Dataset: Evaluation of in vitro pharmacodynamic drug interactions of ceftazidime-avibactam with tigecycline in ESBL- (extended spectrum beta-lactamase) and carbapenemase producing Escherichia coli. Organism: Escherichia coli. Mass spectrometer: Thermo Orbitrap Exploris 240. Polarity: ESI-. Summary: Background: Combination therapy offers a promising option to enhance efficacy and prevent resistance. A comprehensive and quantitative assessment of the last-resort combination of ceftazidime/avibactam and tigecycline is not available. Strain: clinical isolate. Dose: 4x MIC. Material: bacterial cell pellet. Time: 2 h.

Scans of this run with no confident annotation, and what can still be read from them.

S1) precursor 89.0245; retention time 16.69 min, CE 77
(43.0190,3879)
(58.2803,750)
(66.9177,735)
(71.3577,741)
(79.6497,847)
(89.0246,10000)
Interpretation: Composition C3H5O3-; not identified further. A better scan would help confirm this. (p = 0.98).
Fragment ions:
89.0246 = C3H5O3- (precursor)
43.0190 = C2H3O-

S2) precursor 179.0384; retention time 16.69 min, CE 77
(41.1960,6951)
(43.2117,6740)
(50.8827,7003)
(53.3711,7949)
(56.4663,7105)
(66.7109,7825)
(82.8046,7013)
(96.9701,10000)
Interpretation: Best ion formula, uncertain: C6H11O4S-. A better scan would help confirm this. Much of the strong signal is not assigned to this ion.

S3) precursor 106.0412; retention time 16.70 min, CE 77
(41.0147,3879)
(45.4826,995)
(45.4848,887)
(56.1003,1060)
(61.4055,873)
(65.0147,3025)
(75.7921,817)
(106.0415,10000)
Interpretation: Ion C5H4N3-, likely [M-H]- of C5H5N3; structure open. (p = 0.89).
Fragment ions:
106.0415 = C5H4N3- (precursor)
65.0147 = C3HN2-
Ranked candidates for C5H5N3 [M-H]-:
5-ethynyl-1H-imidazol-2-amine, C#Cc1cnc(N)[nH]1: 0.10
CC(CC#N)=NC#N (in silico): 0.04
not listed: 0.86

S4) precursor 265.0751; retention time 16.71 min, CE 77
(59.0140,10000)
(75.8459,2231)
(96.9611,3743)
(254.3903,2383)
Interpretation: Best ion formula, uncertain: C10H17O6S-. A better scan would help confirm this. (p = 0.85).
Fragment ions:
96.9611 = HO4S-
59.0140 = C2H3O2-

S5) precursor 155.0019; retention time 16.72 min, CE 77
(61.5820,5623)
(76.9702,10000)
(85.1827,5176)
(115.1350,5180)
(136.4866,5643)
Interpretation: Composition C3H7O5S-; not identified further. A better scan would help confirm this.

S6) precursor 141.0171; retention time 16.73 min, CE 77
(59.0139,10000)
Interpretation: Best ion formula, uncertain: C4H6NaO4-. Another ion of the same compound would help confirm this. (p = 0.88).
Fragment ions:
59.0139 = C2H3O2-

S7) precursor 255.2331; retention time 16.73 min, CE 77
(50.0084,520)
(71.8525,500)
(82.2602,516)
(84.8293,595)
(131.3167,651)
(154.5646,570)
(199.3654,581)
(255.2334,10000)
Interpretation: Composition C16H31O2-; not identified further. A better scan would help confirm this.

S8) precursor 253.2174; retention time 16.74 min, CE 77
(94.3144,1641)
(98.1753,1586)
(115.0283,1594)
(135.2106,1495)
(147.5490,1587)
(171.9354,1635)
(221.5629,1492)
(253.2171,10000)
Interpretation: Composition C16H29O2-; not identified further. A better scan would help confirm this. Much of the strong signal is not assigned to this ion.

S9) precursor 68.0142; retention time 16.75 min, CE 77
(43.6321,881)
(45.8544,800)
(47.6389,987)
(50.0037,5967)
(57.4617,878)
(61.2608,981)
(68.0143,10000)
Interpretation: Ion C3H2NO-, likely [M-H]- of C3H3NO; structure open. A better scan would help confirm this. (p = 0.85).
Fragment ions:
68.0143 = C3H2NO- (precursor)
50.0037 = C3N-

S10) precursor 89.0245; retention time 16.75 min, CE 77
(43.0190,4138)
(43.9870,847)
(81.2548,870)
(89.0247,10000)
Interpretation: Composition C3H5O3-; not identified further. A better scan would help confirm this. (p = 0.98).
Fragment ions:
89.0247 = C3H5O3- (precursor)
43.0190 = C2H3O-

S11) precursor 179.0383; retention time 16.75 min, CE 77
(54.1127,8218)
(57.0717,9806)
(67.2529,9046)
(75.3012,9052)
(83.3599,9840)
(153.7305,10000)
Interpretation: Best ion formula, uncertain: C6H11O4S-. A better scan would help confirm this. Much of the strong signal is not assigned to this ion.

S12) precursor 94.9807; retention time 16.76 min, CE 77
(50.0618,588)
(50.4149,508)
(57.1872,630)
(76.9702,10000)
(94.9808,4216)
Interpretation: Composition CH3O3S-; not identified further. A better scan would help confirm this. (p = 0.98).
Fragment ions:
94.9808 = CH3O3S- (precursor)
76.9702 = CHO2S-
Ranked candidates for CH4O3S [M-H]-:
Methanesulfonic acid, CS(=O)(=O)O: 0.22
C=S(=O)(O)O: 0.05
hydroxymethanesulfinic acid, O=S(O)CO: 0.03
not listed: 0.70

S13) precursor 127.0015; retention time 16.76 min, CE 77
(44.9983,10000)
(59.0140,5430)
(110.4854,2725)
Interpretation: Reads as salt cluster ion (C3H4O4Na-). (p = 0.97)

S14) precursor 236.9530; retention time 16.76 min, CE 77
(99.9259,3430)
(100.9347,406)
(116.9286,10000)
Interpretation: Likely inorganic or metal-containing ion. A better scan would help confirm this. (p = 0.78)

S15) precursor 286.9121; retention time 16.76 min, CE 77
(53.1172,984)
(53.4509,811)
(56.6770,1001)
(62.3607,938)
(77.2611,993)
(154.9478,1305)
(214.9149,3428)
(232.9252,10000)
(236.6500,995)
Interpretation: Likely inorganic or metal-containing ion. A better scan would help confirm this. (p = 0.78)
